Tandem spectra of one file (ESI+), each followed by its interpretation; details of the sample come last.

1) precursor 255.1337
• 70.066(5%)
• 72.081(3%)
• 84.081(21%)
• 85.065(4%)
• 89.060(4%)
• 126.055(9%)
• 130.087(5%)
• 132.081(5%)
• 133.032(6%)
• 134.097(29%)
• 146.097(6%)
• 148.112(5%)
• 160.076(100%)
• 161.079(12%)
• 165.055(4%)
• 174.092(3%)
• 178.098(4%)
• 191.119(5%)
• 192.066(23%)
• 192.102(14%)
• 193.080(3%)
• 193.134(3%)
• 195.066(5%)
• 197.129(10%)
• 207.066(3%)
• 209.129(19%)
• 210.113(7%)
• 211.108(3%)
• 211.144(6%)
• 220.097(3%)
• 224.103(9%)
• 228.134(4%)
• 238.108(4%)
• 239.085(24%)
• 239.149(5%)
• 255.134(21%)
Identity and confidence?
Best ion formula, uncertain: C12H19N2O4+. RT 1.0 min.
Annotated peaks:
  70.066: C4H8N+
  84.081: C5H10N+
  89.060: C4H9O2+
  126.055: C6H8NO2+
  130.087: C6H12NO2+
  132.081: C9H10N+
  134.097: C9H12N+
  146.097: C10H12N+
  148.112: C10H14N+
  160.076: C10H10NO+ (loss of C2H9NO3)
  191.119: C11H15N2O+ (loss of CH2O2 + H2O)
  192.066: C10H10NO3+ (loss of C2H9NO)
  192.102: C11H14NO2+ (loss of CH5NO2)
  195.066: C10H11O4+ (loss of C2H8N2)
  197.129: C10H17N2O2+ (loss of C2H2O2)
  209.129: C11H17N2O2+ (loss of CH2O2)
  210.113: C11H16NO3+ (loss of CH3NO)
  211.144: C11H19N2O2+ (loss of CO2)
  255.134: C12H19N2O4+ (precursor)

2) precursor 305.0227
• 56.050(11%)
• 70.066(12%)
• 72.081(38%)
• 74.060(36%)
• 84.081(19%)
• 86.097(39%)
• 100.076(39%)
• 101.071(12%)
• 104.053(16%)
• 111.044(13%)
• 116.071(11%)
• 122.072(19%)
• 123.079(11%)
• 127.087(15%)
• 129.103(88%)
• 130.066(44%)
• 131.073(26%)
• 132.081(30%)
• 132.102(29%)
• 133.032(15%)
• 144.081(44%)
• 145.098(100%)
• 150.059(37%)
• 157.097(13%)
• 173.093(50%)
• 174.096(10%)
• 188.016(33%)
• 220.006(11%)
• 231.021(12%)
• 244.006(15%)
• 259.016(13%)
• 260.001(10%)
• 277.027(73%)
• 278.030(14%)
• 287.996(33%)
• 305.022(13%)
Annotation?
Reads as iron adduct ion (FeC12H13N2O4+). A better scan would help confirm this. RT 1.0 min.

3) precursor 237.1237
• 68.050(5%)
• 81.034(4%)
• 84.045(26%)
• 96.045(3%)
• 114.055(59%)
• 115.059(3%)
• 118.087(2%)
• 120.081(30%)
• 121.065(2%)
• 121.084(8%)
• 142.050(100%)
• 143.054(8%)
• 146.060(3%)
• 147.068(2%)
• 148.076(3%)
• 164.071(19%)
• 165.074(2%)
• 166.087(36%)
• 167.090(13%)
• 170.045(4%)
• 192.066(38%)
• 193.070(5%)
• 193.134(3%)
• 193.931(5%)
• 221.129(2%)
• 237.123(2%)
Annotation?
[M+H]+ of C12H16N2O3; a weak lead is Ala-phe, CC(N)C(=O)NC(Cc1ccccc1)C(=O)O or something close to it. Likely class: Carboxylic acids and derivatives. RT 1.0 min.
Structure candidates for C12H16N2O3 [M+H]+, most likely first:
  Ala-phe, CC(N)C(=O)NC(Cc1ccccc1)C(=O)O (0.10)
  none of these (0.90)
Annotated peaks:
  68.050: C4H6N+
  84.045: C4H6NO+
  114.055: C5H8NO2+
  120.081: C8H10N+
  142.050: C6H8NO3+ (loss of C6H9N)
  164.071: C9H10NO2+ (loss of C3H7NO)
  166.087: C9H12NO2+ (loss of C3H5NO)
  192.066: C10H10NO3+ (loss of C2H7N)
  237.123: C12H17N2O3+ (precursor)

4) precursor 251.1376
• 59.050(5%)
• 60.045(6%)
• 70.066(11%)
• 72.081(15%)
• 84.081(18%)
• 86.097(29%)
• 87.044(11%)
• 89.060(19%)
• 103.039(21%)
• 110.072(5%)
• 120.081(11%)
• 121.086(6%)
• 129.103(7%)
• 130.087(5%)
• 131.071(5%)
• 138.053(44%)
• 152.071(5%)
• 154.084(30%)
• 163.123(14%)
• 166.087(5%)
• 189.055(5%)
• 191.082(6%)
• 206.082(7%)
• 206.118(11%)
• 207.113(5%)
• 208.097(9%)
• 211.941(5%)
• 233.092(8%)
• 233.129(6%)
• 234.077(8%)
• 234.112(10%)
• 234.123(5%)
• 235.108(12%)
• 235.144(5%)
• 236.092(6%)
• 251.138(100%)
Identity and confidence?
Likely formula C11H20N2O3 ([M+Na]+, ion C11H20N2NaO3+). A better scan would help confirm this. RT 1.0 min.
Structure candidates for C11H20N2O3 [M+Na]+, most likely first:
  Leucylproline, CC(C)CC(N)C(=O)N1CCCC1C(=O)O (0.11)
  Pro-ile, CCC(C)C(NC(=O)C1CCCN1)C(=O)O (0.03)
  H-Ile-Pro-OH, CCC(C)C(N)C(=O)N1CCCC1C(=O)O (0.03)
  none of these (0.83)
Annotated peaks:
  59.050: C3H7O+
  60.045: C2H6NO+
  70.066: C4H8N+
  72.081: C4H10N+
  84.081: C5H10N+
  86.097: C5H12N+
  87.044: C4H7O2+
  103.039: C4H7O3+
  120.081: C8H10N+
  121.086: C5H13O3+
  129.103: C6H13N2O+
  130.087: C6H12NO2+
  131.071: C6H11O3+
  138.053: C5H9NNaO2+
  152.071: C8H10NO2+ (loss of C3H10NNaO)
  154.084: C6H13NNaO2+ (loss of C5H7NO)
  163.123: C10H15N2+ (loss of CH5NaO3)
  166.087: C9H12NO2+ (loss of C2H8NNaO)
  251.138: C11H20N2NaO3+ (precursor)

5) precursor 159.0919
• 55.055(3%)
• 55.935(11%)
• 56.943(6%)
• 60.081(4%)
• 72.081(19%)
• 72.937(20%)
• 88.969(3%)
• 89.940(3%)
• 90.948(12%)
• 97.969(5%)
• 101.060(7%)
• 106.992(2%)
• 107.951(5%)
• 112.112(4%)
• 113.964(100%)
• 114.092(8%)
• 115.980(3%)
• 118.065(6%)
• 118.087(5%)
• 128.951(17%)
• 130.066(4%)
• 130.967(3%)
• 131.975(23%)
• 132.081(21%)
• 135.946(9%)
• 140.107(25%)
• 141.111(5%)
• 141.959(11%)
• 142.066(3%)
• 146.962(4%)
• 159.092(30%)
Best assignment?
Best ion formula, uncertain: C10H11N2+. Much of the strong signal is not assigned to this ion. RT 1.1 min.

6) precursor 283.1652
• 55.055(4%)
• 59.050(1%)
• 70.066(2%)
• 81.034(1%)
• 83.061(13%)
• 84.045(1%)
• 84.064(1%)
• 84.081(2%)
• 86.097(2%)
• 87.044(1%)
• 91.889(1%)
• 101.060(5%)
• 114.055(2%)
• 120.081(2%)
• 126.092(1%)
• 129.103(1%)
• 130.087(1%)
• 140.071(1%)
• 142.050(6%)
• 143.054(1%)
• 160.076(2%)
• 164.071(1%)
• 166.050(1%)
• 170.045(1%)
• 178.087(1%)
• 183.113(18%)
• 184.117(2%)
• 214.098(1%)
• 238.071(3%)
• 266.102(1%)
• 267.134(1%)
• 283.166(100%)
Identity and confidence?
Best ion formula, uncertain: C14H23N2O4+. A better scan would help confirm this. RT 1.1 min.
Annotated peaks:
  55.055: C4H7+
  59.050: C3H7O+
  70.066: C4H8N+
  81.034: C5H5O+
  83.061: C4H7N2+
  84.045: C4H6NO+
  84.081: C5H10N+
  86.097: C5H12N+
  101.060: C5H9O2+
  114.055: C5H8NO2+
  120.081: C8H10N+
  126.092: C7H12NO+
  140.071: C7H10NO2+
  142.050: C6H8NO3+
  164.071: C9H10NO2+
  170.045: C7H8NO4+
  183.113: C9H15N2O2+
  283.166: C14H23N2O4+ (precursor)

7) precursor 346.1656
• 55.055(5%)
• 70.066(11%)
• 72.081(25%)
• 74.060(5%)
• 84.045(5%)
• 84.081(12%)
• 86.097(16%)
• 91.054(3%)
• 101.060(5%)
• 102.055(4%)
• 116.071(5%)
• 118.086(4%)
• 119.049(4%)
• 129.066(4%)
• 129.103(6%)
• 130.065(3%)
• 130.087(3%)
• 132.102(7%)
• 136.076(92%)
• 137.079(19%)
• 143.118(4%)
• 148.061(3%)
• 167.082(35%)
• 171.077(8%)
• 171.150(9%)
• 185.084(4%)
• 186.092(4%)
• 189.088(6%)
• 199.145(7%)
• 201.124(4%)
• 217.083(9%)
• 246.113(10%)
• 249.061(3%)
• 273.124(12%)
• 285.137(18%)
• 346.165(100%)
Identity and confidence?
By mass alone: 171.150 C9H19N2O+, 171.077 C7H11N2O3+, 167.082 C8H11N2O2+, 136.076 C8H10NO+, 132.102 C6H14NO2+, 129.103 C6H13N2O+, 101.060 C5H9O2+, 86.097 C5H12N+, 84.081 C5H10N+, 84.045 C4H6NO+, 74.060 C3H8NO+, 72.081 C4H10N+, 70.066 C4H8N+, 55.055 C4H7+. Commonly read as 136.076 (tyrosine immonium), 86.097 (leucine or isoleucine immonium), though other structures fit. RT 1.1 min.

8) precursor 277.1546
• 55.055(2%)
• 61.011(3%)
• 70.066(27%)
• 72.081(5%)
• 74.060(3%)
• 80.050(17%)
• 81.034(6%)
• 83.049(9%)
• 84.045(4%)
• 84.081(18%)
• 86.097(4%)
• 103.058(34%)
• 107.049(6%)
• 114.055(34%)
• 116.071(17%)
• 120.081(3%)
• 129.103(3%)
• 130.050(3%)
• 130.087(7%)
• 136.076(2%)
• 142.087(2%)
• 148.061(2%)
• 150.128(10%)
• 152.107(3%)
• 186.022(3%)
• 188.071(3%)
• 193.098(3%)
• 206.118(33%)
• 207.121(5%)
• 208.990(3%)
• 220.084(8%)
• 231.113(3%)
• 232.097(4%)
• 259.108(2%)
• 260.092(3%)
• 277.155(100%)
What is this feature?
Best ion formula, uncertain: C15H21N2O3+. This ion alone may not settle the call. RT 1.1 min.
Annotated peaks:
  55.055: C4H7+
  70.066: C4H8N+
  72.081: C4H10N+
  74.060: C3H8NO+
  80.050: C5H6N+
  81.034: C5H5O+
  83.049: C5H7O+
  84.045: C4H6NO+
  84.081: C5H10N+
  86.097: C5H12N+
  107.049: C7H7O+
  114.055: C5H8NO2+
  116.071: C5H10NO2+
  120.081: C8H10N+
  129.103: C6H13N2O+
  130.050: C5H8NO3+
  130.087: C6H12NO2+
  136.076: C8H10NO+
  142.087: C7H12NO2+
  150.128: C10H16N+
  152.107: C9H14NO+
  188.071: C11H10NO2+ (loss of C4H11NO)
  193.098: C10H13N2O2+ (loss of C5H8O)
  206.118: C12H16NO2+ (loss of C3H5NO)
  220.084: C11H12N2O3+•
  231.113: C13H15N2O2+ (loss of C2H6O)
  232.097: C13H14NO3+ (loss of C2H7N)
  277.155: C15H21N2O3+ (precursor)

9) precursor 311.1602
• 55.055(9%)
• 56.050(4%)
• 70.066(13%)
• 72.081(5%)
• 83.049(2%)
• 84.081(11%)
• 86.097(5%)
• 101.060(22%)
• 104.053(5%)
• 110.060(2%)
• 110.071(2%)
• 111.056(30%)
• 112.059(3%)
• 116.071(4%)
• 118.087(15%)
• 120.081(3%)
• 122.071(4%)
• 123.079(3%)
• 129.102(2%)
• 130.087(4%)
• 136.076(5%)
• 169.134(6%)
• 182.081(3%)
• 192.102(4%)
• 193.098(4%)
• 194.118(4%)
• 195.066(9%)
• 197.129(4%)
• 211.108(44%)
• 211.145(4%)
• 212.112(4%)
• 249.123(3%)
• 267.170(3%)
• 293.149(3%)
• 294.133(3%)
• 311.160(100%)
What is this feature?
Best ion formula, uncertain: C15H23N2O5+. A better scan would help confirm this. RT 1.1 min.
Annotated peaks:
  55.055: C4H7+
  56.050: C3H6N+
  70.066: C4H8N+
  72.081: C4H10N+
  83.049: C5H7O+
  84.081: C5H10N+
  86.097: C5H12N+
  101.060: C5H9O2+
  110.060: C6H8NO+
  111.056: C5H7N2O+
  116.071: C5H10NO2+
  118.087: C5H12NO2+
  120.081: C8H10N+
  129.102: C6H13N2O+
  130.087: C6H12NO2+
  136.076: C8H10NO+
  169.134: C9H17N2O+
  182.081: C9H12NO3+
  192.102: C11H14NO2+
  193.098: C10H13N2O2+
  194.118: C11H16NO2+
  195.066: C10H11O4+
  197.129: C10H17N2O2+
  211.108: C10H15N2O3+
  211.145: C11H19N2O2+
  249.123: C13H17N2O3+ (loss of C2H6O2)
  267.170: C14H23N2O3+ (loss of CO2)
  293.149: C15H21N2O4+ (loss of H2O)
  294.133: C15H20NO5+ (loss of NH3)
  311.160: C15H23N2O5+ (precursor)

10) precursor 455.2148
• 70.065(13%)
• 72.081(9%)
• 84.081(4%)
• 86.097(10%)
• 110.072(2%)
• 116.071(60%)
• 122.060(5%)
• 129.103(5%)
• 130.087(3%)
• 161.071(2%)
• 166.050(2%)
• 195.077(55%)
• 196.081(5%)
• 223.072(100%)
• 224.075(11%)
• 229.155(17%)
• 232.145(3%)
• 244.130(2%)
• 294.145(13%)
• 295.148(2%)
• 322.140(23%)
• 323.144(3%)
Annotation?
Ranked ion formulas (unconfirmed): C20H31N4O8+ (95% of fragment height). By mass alone: 116.071 C5H10NO2+, 86.097 C5H12N+, 72.081 C4H10N+, 70.065 C4H8N+. RT 1.1 min.

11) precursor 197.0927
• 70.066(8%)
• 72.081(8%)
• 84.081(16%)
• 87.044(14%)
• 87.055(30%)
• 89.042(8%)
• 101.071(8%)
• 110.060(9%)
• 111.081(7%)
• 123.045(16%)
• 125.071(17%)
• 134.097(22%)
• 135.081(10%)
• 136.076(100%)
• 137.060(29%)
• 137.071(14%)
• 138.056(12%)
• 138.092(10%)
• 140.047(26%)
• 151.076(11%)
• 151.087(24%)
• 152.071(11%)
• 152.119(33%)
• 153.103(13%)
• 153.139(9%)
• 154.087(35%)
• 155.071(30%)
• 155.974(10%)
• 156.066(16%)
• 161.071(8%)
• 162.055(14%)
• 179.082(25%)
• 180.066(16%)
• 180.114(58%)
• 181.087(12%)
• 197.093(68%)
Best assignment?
Best ion formula, uncertain: C9H13N2O3+. RT 1.1 min.
Annotated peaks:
  70.066: C4H8N+
  72.081: C4H10N+
  84.081: C5H10N+
  87.044: C4H7O2+
  87.055: C3H7N2O+
  101.071: C4H9N2O+ (loss of C5H4O2)
  110.060: C6H8NO+ (loss of C3H5NO2)
  111.081: C7H11O+ (loss of C2H2N2O2)
  123.045: C7H7O2+ (loss of C2H6N2O)
  125.071: C6H9N2O+ (loss of C3H4O2)
  136.076: C8H10NO+ (loss of CH3NO2)
  137.060: C8H9O2+ (loss of CH4N2O)
  137.071: C7H9N2O+ (loss of C2H4O2)
  138.056: C7H8NO2+ (loss of C2H5NO)
  138.092: C8H12NO+ (loss of CHNO2)
  140.047: C7H8O3+•
  151.087: C8H11N2O+ (loss of CH2O2)
  152.071: C8H10NO2+ (loss of CH3NO)
  153.103: C8H13N2O+ (loss of CO2)
  154.087: C8H12NO2+ (loss of HNCO)
  155.071: C8H11O3+ (loss of CH2N2)
  156.066: C7H10NO3+ (loss of C2H3N)
  161.071: C9H9N2O+ (loss of 2 H2O)
  162.055: C9H8NO2+ (loss of H2O + NH3)
  179.082: C9H11N2O2+ (loss of H2O)
  180.066: C9H10NO3+ (loss of NH3)
  197.093: C9H13N2O3+ (precursor)

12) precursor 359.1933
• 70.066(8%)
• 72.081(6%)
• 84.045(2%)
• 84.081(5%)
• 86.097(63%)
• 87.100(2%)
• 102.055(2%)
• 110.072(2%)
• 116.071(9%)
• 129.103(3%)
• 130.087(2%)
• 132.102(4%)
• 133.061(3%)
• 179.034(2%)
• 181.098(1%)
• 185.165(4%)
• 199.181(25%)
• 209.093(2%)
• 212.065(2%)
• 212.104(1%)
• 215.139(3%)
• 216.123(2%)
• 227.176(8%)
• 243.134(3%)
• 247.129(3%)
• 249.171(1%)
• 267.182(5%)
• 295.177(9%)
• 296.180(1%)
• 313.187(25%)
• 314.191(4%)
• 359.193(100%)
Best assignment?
Likely formula C15H26N4O6 ([M+H]+, ion C15H27N4O6+). RT 1.1 min.
Annotated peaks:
  70.066: C4H8N+
  72.081: C4H10N+
  84.081: C5H10N+
  86.097: C5H12N+
  116.071: C5H10NO2+
  129.103: C6H13N2O+
  132.102: C6H14NO2+
  133.061: C4H9N2O3+
  185.165: C10H21N2O+
  199.181: C11H23N2O+
  215.139: C10H19N2O3+
  227.176: C12H23N2O2+
  243.134: C11H19N2O4+
  247.129: C10H19N2O5+
  295.177: C14H23N4O3+ (loss of CH2O2 + H2O)
  313.187: C14H25N4O4+ (loss of CH2O2)
  359.193: C15H27N4O6+ (precursor)

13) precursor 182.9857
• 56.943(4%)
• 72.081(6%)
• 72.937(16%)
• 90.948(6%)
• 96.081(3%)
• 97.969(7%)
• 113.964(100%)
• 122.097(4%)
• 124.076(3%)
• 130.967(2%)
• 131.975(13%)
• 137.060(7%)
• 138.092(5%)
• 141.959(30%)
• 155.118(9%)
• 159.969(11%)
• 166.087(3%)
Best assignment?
Likely inorganic or metal-containing ion. RT 1.1 min.

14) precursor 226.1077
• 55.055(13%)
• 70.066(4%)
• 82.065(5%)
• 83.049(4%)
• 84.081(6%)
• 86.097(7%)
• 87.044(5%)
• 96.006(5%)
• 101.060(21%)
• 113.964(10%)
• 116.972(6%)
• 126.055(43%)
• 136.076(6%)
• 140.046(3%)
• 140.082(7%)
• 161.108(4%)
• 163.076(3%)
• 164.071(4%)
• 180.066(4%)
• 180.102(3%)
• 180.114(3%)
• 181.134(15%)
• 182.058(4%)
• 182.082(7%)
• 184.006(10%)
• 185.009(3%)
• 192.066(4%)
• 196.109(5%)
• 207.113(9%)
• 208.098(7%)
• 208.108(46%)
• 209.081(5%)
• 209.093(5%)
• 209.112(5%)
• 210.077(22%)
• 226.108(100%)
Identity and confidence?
Best ion formula, uncertain: C11H16NO4+. RT 1.2 min.
Structure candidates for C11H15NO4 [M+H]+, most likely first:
  5-(3-hydroxy-2-methyl-4-oxo-1-pyridinyl)pentanoic acid, Cc1c(O)c(=O)ccn1CCCCC(=O)O (0.10)
  none of these (0.90)
Annotated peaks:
  55.055: C4H7+
  70.066: C4H8N+
  82.065: C5H8N+
  83.049: C5H7O+
  84.081: C5H10N+
  86.097: C5H12N+
  87.044: C4H7O2+
  101.060: C5H9O2+
  126.055: C6H8NO2+
  136.076: C8H10NO+ (loss of C3H6O3)
  163.076: C10H11O2+ (loss of CH5NO2)
  164.071: C9H10NO2+ (loss of C2H6O2)
  180.066: C9H10NO3+ (loss of C2H6O)
  180.102: C10H14NO2+ (loss of CH2O2)
  182.082: C9H12NO3+ (loss of C2H4O)
  192.066: C10H10NO3+ (loss of CH6O)
  208.098: C11H14NO3+ (loss of H2O)
  209.081: C11H13O4+ (loss of NH3)
  210.077: C10H12NO4+ (loss of CH4)
  226.108: C11H16NO4+ (precursor)

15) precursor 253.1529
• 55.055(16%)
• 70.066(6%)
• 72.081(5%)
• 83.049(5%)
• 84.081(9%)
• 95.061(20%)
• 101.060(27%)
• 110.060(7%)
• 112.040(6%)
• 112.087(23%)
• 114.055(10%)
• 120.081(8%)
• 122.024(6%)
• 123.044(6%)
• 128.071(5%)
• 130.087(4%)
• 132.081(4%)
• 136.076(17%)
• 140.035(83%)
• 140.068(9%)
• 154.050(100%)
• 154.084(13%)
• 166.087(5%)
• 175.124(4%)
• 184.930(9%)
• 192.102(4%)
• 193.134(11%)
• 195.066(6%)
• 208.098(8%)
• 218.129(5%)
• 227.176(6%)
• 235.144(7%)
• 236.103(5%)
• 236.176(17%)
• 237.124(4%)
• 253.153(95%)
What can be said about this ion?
Best ion formula, uncertain: C11H22N2NaO3+. RT 1.2 min.

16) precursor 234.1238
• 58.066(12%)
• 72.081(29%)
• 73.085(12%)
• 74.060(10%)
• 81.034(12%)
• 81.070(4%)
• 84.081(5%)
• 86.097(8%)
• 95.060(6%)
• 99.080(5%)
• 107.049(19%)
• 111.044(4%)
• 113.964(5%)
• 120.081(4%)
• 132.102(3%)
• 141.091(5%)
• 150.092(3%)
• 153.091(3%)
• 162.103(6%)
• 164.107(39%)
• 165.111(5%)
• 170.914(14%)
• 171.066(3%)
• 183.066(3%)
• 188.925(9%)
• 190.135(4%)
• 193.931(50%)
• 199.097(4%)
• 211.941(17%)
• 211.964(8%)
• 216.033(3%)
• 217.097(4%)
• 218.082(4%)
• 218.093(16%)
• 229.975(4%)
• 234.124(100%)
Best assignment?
Best ion formula, uncertain: C12H16N3O2+. The call may need more than this one scan. RT 1.2 min.
Annotated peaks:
  58.066: C3H8N+
  72.081: C4H10N+
  74.060: C3H8NO+
  81.034: C5H5O+
  81.070: C6H9+
  84.081: C5H10N+
  86.097: C5H12N+
  95.060: C5H7N2+
  99.080: C6H11O+
  107.049: C7H7O+
  111.044: C6H7O2+
  120.081: C8H10N+
  141.091: C8H13O2+ (loss of C4H3N3)
  150.092: C9H12NO+ (loss of C3H4N2O)
  153.091: C9H13O2+ (loss of C3H3N3)
  162.103: C9H12N3+ (loss of C3H4O2)
  164.107: C10H14NO+ (loss of C2H2N2O)
  190.135: C11H16N3+ (loss of CO2)
  217.097: C12H13N2O2+ (loss of NH3)
  218.093: C11H12N3O2+ (loss of CH4)
  234.124: C12H16N3O2+ (precursor)

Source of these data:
Species: Homo sapiens
MS platform: Q Exactive
Sample: material form: lyophilized; extract: methanol-water (1:1); treatment: omnivore diet; method: Q Exactive, C18 reverse phase, positive mode; material: feces
Data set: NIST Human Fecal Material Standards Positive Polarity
